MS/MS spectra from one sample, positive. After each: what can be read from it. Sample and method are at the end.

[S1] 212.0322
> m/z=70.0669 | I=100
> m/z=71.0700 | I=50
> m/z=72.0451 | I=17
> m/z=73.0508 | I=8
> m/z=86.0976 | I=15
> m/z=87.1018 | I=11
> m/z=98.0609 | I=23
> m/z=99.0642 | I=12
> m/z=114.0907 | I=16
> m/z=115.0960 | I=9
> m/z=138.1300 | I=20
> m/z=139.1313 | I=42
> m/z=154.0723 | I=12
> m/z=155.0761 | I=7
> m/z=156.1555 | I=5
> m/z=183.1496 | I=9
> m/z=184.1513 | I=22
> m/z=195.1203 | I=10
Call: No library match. No formula scored well. Fragments with one fitting formula: 98.0609 C5H8NO+, 72.0451 C3H6NO+. It comes off at 540 s.

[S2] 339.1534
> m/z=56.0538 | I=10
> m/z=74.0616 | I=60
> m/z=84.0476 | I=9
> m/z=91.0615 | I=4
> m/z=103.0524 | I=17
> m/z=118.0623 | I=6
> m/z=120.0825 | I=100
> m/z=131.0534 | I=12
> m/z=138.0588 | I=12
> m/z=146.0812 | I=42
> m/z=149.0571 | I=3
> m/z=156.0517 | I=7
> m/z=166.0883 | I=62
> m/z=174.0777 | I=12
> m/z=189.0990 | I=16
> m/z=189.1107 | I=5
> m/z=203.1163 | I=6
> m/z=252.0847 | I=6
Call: Likely formula C16H22N2O6 ([M+H]+, ion C16H23N2O6+). Much of the strong signal is not assigned to this ion. It comes off at 540 s.

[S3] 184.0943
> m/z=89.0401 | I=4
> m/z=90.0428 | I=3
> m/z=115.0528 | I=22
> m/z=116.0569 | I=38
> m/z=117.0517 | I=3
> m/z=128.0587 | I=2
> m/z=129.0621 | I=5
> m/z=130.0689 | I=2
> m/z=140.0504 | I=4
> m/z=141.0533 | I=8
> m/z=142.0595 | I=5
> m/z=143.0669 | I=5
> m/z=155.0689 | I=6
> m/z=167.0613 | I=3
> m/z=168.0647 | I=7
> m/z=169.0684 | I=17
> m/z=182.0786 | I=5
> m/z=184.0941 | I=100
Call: Ion formula probably C12H11N2+. The selected precursor is its M+1 isotope peak. It comes off at 541 s.

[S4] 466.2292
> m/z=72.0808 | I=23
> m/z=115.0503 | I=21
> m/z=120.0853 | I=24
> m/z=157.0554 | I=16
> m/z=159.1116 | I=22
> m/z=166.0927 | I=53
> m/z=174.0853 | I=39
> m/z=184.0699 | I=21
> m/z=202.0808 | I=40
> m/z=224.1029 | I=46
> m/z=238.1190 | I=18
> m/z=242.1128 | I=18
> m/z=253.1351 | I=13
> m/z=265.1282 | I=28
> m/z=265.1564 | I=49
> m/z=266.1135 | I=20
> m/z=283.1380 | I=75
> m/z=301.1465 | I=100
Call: Ion formula probably C21H32N5O7+. It comes off at 543 s.
Chance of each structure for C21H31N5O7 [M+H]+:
- 0.20 CC(C)C(N)C(=O)NC(CO)C(=O)NC(CC(N)=O)C(=O)NC(Cc1ccccc1)C(=O)O
- 0.05 CC(C)C(NC(=O)C(CO)NC(=O)C(N)CC(N)=O)C(=O)NC(Cc1ccccc1)C(=O)O (in silico)
- 0.75 other
Annotated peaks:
- 72.0808 = C4H10N+
- 115.0503 = C4H7N2O2+
- 224.1029 = C10H14N3O3+
- 238.1190 = C11H16N3O3+
- 242.1128 = C10H16N3O4+
- 253.1351 = C16H17N2O+
- 265.1282 = C11H21O7+
- 265.1564 = C14H21N2O3+
- 266.1135 = C12H16N3O4+
- 301.1465 = C19H17N4+

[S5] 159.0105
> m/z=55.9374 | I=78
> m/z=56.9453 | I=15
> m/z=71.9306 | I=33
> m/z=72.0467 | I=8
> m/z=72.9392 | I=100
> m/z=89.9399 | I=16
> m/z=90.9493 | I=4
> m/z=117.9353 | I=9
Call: Reads as inorganic or metal-containing ion. It comes off at 544 s.

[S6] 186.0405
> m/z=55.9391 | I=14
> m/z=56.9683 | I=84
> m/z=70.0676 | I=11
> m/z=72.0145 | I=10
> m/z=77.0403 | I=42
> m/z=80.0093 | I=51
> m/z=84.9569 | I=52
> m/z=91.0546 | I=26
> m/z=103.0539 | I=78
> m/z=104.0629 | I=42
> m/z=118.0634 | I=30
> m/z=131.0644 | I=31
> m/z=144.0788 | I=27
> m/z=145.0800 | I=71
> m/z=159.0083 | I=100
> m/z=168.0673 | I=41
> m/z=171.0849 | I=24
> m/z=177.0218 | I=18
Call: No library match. No formula scored well. It comes off at 544 s.

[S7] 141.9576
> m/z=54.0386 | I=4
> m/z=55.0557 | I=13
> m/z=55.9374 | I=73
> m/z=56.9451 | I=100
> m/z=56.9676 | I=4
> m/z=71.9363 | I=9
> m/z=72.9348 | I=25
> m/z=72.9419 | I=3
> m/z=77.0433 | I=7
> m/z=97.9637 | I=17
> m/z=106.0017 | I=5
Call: Reads as inorganic or metal-containing ion. It comes off at 545 s.

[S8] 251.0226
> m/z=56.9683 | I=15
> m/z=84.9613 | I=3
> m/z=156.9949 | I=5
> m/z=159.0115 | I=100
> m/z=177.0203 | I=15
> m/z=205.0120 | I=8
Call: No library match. Candidate ion formulas, none certain: C9H7N4O3S+, score 0.63. The first would be C9H6N4O3S as [M+H]+. It comes off at 545 s.

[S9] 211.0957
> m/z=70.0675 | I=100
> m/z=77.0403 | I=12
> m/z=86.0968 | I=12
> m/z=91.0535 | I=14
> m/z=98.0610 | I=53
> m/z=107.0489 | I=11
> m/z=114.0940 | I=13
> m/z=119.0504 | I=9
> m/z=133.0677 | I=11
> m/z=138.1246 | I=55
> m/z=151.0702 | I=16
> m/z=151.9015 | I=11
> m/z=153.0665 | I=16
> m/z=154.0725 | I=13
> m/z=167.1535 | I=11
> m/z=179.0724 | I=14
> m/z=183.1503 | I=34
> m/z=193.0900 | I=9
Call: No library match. No formula scored well. Fragments with one fitting formula: 91.0535 C7H7+. It comes off at 548 s.

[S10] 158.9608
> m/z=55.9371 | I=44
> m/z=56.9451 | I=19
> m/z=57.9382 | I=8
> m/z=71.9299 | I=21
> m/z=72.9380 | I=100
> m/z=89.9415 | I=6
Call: Reads as inorganic or metal-containing ion. It comes off at 549 s.

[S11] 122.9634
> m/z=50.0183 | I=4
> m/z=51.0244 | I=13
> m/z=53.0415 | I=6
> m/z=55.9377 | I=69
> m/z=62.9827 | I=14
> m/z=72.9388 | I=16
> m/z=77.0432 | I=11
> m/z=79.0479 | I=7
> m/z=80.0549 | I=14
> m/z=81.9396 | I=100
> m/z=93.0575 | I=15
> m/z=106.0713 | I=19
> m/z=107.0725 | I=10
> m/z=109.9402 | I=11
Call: Reads as inorganic or metal-containing ion. It comes off at 550 s.

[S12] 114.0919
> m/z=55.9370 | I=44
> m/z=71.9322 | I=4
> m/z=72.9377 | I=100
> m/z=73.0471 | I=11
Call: Ion formula C6H12NO+; adduct and structure open. Another ion of the same compound would help confirm this. Much of the strong signal is not assigned to this ion. It comes off at 551 s.

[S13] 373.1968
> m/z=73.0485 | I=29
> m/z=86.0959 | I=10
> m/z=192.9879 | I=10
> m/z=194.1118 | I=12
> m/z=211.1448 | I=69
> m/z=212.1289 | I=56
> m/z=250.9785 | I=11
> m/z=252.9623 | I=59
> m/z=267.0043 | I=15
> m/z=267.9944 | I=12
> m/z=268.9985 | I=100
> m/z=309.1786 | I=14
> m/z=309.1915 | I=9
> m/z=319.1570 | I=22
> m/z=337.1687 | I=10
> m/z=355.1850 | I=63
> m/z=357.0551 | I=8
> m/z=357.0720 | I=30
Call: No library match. No formula scored well. Neutral losses: C6H10O5 to 211.1448. Fragments with one fitting formula: 86.0959 C5H12N+. It comes off at 551 s.

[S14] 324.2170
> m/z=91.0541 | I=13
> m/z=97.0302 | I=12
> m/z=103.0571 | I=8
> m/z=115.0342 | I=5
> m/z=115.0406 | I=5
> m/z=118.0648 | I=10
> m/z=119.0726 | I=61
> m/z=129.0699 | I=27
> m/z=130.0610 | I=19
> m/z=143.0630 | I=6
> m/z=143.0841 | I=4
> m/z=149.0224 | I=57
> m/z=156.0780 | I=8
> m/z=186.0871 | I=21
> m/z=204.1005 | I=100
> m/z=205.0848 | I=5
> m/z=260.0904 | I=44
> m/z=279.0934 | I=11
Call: Ion formula C18H30NO4+; adduct and structure open. This scan alone may not settle the call. It comes off at 552 s.

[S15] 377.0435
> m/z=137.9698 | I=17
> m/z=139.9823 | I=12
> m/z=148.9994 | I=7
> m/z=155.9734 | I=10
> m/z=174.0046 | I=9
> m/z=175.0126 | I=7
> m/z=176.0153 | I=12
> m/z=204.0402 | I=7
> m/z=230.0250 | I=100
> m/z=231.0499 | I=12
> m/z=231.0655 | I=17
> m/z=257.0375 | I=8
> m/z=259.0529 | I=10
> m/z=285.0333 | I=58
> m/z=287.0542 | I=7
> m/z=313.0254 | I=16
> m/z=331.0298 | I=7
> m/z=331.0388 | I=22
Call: Ion formula probably C18H14ClO7+. This scan alone may not settle the call. Much of the strong signal is not assigned to this ion. It comes off at 553 s.

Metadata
Source given for the study: vinegar
Mass spectrometer: Agilent 5977B,  TripleTOF5600
Sample: material: commercial vinegar
Title: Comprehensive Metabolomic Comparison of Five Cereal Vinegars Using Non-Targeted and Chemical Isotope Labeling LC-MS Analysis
Keywords: GC-MS, LC-MS
Accession: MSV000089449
